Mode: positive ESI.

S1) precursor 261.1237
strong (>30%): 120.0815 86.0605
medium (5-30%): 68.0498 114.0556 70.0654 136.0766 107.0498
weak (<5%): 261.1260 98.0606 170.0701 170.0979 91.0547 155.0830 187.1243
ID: Composition C14H17N2O3+; not identified further. A better scan would help confirm this. It comes off at 411 s.

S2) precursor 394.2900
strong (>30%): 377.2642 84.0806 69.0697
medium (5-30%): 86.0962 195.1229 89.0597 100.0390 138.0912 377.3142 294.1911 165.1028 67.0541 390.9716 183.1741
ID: Ion formula probably C21H37N4O3+. What was isolated is the M+1 isotope of that ion. It comes off at 532 s.

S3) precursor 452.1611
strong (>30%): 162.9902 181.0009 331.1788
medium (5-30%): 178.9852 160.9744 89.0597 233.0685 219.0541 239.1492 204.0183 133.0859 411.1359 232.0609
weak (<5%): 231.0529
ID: Fragments with one fitting formula: 89.0597 C4H9O2+. Formula: undetermined. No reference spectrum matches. It comes off at 545 s.

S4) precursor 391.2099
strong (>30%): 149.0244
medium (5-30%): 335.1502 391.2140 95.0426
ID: Ion formula probably C20H32NaO6+. It comes off at 545 s.

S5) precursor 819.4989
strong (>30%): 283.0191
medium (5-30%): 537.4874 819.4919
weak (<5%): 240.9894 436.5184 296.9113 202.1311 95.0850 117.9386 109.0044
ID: Tentatively the lipid PI 31:0 (C40H77O13P, [M+Na]+). It comes off at 547 s.

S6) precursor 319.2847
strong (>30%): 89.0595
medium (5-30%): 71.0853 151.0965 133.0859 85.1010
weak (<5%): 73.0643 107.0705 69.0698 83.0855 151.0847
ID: Ion C18H39O4+, likely [M+H]+ of C18H38O4; structure open. Likely class: Organooxygen compounds. It comes off at 568 s.
Chance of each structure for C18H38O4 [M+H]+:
  Triethylene Glycol Monododecyl Ether, CCCCCCCCCCCCOCCOCCOCCO 30%
  not listed 70%

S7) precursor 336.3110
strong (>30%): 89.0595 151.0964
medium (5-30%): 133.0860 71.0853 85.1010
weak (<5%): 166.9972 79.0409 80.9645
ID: Likely Triethylene Glycol Monododecyl Ether, CCCCCCCCCCCCOCCOCCOCCO or a close isomer (C18H38O4, [M+NH4]+). Likely class: Organooxygen compounds. It comes off at 569 s.
Chance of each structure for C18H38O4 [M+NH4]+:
  Triethylene Glycol Monododecyl Ether, CCCCCCCCCCCCOCCOCCOCCO 76%
  2-[2-[2-(10-methylundecoxy)ethoxy]ethoxy]ethanol, CC(C)CCCCCCCCCOCCOCCOCCO 3%
  not listed 21%

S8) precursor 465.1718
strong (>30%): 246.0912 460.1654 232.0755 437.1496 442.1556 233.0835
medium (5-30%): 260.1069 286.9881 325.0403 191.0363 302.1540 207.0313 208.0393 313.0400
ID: Likely metal adduct ion. It comes off at 573 s.

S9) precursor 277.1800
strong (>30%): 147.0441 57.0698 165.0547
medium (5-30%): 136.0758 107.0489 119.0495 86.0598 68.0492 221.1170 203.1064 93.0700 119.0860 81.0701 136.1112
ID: [M+H]+ of C17H24O3; best candidate, uncertain: 3,5-Di-tert-butyl-4-hydroxycinnamic acid, (E)-, CC(C)(C)c1cc(C=CC(=O)O)cc(C(C)(C)C)c1O. It comes off at 576 s.
Chance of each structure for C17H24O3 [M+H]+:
  3,5-Di-tert-butyl-4-hydroxycinnamic acid, (E)-, CC(C)(C)c1cc(C=CC(=O)O)cc(C(C)(C)C)c1O 65%
  not listed 35%

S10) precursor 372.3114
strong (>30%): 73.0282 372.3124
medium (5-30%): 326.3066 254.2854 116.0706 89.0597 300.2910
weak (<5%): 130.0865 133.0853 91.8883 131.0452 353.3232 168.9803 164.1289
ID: Composition C21H42NO4+; not identified further. A better scan would help confirm this. It comes off at 581 s.

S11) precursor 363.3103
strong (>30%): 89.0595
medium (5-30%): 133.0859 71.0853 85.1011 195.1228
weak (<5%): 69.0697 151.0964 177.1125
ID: Likely 3,6,9,12-Tetraoxatetracosan-1-ol, CCCCCCCCCCCCOCCOCCOCCOCCO or a close isomer (C20H42O5, [M+H]+). Likely class: Organooxygen compounds. It comes off at 591 s.
Chance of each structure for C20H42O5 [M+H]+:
  3,6,9,12-Tetraoxatetracosan-1-ol, CCCCCCCCCCCCOCCOCCOCCOCCO 89%
  not listed 11%

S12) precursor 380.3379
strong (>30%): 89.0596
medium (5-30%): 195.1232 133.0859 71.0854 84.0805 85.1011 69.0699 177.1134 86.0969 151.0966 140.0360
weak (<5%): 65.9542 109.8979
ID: Tentatively 3,6,9,12-Tetraoxatetracosan-1-ol, CCCCCCCCCCCCOCCOCCOCCOCCO or a related isomer (C20H42O5, [M+NH4]+). Likely class: Organooxygen compounds. It comes off at 592 s.
Chance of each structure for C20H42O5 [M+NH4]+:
  3,6,9,12-Tetraoxatetracosan-1-ol, CCCCCCCCCCCCOCCOCCOCCOCCO 52%
  2-[2-[2-[2-(5-methylundecoxy)ethoxy]ethoxy]ethoxy]ethanol, CCCCCCC(C)CCCCOCCOCCOCCOCCO 5%
  not listed 43%

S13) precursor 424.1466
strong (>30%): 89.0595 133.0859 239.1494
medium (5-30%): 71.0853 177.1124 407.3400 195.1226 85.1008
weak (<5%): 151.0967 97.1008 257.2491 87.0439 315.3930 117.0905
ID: Fragments with one fitting formula: 89.0595 C4H9O2+, 85.1008 C6H13+, 71.0853 C5H11+. Formula: undetermined. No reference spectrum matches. It comes off at 610 s.

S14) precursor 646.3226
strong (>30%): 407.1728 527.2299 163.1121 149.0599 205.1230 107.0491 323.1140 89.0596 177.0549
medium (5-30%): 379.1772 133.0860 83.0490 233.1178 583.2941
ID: Fragments with one fitting formula: 107.0491 C7H7O+, 89.0596 C4H9O2+, 83.0490 C5H7O+. Formula: undetermined. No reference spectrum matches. It comes off at 614 s.

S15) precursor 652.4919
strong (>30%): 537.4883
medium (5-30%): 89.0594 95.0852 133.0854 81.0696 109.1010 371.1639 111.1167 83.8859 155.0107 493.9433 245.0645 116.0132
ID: Ion formula probably C34H71NO8P+. It comes off at 615 s.

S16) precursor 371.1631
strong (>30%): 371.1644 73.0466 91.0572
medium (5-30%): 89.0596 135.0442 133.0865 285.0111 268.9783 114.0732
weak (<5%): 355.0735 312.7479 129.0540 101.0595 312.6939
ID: Likely magnesium adduct ion: MgC10H27N4O9+. It comes off at 618 s.

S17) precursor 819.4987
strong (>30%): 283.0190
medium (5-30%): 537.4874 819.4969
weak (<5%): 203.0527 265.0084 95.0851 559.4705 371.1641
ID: Tentatively the lipid PI 31:0 (C40H77O13P, [M+Na]+). It comes off at 632 s.

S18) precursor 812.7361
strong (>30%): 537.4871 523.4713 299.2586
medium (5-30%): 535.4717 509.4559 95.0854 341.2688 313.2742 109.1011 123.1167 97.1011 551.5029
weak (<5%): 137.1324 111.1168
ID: Ion formula probably C49H98NO7+. It comes off at 654 s.

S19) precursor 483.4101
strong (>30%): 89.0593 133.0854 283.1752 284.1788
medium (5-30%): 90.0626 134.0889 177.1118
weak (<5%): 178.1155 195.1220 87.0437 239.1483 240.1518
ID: Ion C25H56NO7+, likely [M+NH4]+ of C25H52O7; structure open. What was isolated is the M+1 isotope of that ion. It comes off at 657 s.

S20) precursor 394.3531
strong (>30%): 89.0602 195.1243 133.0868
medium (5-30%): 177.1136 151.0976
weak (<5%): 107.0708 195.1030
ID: Ion C21H48NO5+, likely [M+NH4]+ of C21H44O5; structure open. It comes off at 668 s.

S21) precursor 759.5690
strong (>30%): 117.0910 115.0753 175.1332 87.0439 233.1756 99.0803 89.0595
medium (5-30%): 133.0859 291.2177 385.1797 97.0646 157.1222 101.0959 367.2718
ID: Fragments with one fitting formula: 157.1222 C9H17O2+, 117.0910 C6H13O2+, 115.0753 C6H11O2+, 101.0959 C6H13O+, 99.0803 C6H11O+, 97.0646 C6H9O+, 89.0595 C4H9O2+, 87.0439 C4H7O2+. Formula: undetermined. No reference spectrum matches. It comes off at 690 s.

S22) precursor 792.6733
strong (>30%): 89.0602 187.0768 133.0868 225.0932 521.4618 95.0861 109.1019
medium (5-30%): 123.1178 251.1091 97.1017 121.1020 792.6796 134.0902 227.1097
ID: Ion formula probably C48H90NO7+. This spectrum alone may not be enough to confirm it. It comes off at 690 s.

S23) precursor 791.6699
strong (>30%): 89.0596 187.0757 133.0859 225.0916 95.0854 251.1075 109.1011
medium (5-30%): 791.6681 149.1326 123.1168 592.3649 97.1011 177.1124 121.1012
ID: Fragments with one fitting formula: 149.1326 C11H17+, 123.1168 C9H15+, 121.1012 C9H13+, 109.1011 C8H13+, 97.1011 C7H13+, 95.0854 C7H11+, 89.0596 C4H9O2+. Formula: undetermined. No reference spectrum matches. It comes off at 694 s.

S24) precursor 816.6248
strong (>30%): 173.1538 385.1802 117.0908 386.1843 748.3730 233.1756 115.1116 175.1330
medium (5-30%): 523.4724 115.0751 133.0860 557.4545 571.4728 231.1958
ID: Fragments with one fitting formula: 173.1538 C10H21O2+, 117.0908 C6H13O2+, 115.1116 C7H15O+, 115.0751 C6H11O2+. Formula: undetermined. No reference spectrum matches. It comes off at 699 s.

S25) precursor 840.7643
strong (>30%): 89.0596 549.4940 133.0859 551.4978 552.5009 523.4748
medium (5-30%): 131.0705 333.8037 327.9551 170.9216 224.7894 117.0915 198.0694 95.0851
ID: Ion formula probably C51H102NO7+. A better scan would help confirm this. It comes off at 702 s.

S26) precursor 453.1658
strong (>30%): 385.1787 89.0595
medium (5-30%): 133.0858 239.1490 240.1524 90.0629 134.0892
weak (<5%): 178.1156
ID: Fragments with one fitting formula: 89.0595 C4H9O2+. Formula: undetermined. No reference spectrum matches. It comes off at 708 s.

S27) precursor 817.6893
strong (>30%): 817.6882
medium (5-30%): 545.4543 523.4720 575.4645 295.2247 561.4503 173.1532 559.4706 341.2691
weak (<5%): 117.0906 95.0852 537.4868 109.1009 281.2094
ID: Fragments with one fitting formula: 173.1532 C10H21O2+, 117.0906 C6H13O2+, 109.1009 C8H13+, 95.0852 C7H11+. Formula: undetermined. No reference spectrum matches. It comes off at 711 s.

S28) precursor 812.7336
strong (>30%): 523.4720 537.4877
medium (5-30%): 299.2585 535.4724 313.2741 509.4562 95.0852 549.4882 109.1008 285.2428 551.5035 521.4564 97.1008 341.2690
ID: Ion formula probably C49H98NO7+. It comes off at 718 s.

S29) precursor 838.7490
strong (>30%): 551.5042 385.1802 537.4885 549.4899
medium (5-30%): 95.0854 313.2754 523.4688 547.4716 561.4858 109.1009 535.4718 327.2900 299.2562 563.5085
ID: Fragments with one fitting formula: 109.1009 C8H13+, 95.0854 C7H11+. Formula: undetermined. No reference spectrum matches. It comes off at 721 s.

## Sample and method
MS platform: Orbitrap ID-X
Study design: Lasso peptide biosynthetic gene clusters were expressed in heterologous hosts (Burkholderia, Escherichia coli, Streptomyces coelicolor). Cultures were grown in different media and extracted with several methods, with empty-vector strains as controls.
This injection: method: Orbitrap ID-X LC-MS/MS; run type: blank
Project: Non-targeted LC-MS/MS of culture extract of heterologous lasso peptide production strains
